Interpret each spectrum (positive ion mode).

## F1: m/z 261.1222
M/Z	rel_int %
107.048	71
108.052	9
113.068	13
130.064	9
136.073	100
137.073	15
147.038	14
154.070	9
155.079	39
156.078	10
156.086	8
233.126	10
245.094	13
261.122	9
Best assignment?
Composition C14H17N2O3+; not identified further. Much of the strong signal is not assigned to this ion. Elutes at 104 s.

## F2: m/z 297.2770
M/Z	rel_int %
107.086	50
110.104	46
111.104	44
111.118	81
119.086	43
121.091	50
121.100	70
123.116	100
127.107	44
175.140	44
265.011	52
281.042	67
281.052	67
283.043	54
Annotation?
Low-mass fragments fit 123.116 C9H15+. Elutes at 678 s.

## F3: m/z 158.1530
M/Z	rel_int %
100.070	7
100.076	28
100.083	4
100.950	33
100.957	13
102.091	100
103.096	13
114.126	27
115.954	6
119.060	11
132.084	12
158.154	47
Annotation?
Likely formula C9H19NO ([M+H]+, ion C9H20NO+). A better scan would help confirm this. Estimated probability 0.85. Elutes at 707 s.
Chance of each structure for C9H19NO [M+H]+: N-(2-methylpropyl)pentanamide, CCCCC(=O)NCC(C)C (0.05); N,N-dibutylformamide, CCCCN(C=O)CCCC (0.03); 3-methyl-N-(2-methylpropyl)butanamide, CC(C)CNC(=O)CC(C)C (0.03); not listed (0.89)
Peak assignments: 100.076 = C5H10NO+ loss of C4H10; 102.091 = C5H12NO+ loss of C4H8; 158.154 = precursor

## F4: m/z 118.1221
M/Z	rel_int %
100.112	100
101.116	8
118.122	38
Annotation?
Tentatively N,N-Diethylethanolamine, CCN(CC)CCO (C6H15NO, [M+H]+). Estimated probability 0.53. Elutes at 842 s.
Chance of each structure for C6H15NO [M+H]+: N,N-Diethylethanolamine, CCN(CC)CCO (0.53); not listed (0.47)
Peak assignments: 100.112 = C6H14N+ loss of H2O; 118.122 = precursor

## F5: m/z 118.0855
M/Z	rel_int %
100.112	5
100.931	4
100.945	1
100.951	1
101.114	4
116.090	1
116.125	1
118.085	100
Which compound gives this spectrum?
Tentative composition C5H12NO2+. A better scan would help confirm this. Elutes at 1006 s.

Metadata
Source given for the study: Environmental
Mass spectrometer: Agilent 6545 LC/Q-TOF
Material: ex vivo human gut microbiome community
Dataset: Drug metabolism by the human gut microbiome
